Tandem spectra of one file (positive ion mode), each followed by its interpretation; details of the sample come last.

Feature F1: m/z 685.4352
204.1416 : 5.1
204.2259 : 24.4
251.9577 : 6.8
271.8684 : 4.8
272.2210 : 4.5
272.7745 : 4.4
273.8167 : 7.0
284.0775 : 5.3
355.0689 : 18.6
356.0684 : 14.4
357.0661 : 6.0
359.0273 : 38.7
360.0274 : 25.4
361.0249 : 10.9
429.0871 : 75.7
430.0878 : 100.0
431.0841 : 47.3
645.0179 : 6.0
Reads as siloxane background ion. Retention 33.8 min.

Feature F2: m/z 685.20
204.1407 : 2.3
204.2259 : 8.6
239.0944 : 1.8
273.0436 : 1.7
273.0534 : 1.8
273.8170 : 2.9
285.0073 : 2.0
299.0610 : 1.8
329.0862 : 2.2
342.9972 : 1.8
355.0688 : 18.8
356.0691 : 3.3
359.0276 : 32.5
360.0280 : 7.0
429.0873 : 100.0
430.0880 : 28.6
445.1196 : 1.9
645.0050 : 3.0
Reads as siloxane background ion. Retention 34.1 min.

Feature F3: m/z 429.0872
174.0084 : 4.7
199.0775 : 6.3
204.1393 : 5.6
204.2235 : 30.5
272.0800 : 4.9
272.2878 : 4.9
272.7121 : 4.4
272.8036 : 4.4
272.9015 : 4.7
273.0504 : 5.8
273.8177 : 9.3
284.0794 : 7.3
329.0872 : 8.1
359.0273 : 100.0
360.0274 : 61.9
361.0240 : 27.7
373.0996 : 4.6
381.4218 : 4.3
Reads as siloxane background ion. A better scan would help confirm this. Retention 33.9 min.

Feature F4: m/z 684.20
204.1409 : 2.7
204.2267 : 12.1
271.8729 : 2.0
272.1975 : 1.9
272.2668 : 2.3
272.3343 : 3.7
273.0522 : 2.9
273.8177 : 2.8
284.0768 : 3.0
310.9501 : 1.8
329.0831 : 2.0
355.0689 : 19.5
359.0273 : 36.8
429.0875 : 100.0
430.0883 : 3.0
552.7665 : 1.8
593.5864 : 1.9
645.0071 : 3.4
Reads as siloxane background ion. A better scan would help confirm this. Retention 33.9 min.

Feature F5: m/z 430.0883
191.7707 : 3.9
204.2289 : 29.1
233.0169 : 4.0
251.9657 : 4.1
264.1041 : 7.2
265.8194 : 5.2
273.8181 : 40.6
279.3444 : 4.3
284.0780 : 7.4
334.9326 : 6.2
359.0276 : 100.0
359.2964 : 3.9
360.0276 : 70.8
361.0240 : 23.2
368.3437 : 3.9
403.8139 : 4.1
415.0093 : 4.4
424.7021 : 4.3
Reads as siloxane background ion. Retention 34.2 min.

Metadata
Species named by the depositors: Bacteria
MS platform: LTQ Orbitrap
Study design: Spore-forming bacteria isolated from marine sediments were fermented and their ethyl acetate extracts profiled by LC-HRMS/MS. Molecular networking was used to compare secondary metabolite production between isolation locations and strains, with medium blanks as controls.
Strain: isolate KP133
Method: LTQ Orbitrap positive mode
Medium: ISP-2 broth with sea salt
Material: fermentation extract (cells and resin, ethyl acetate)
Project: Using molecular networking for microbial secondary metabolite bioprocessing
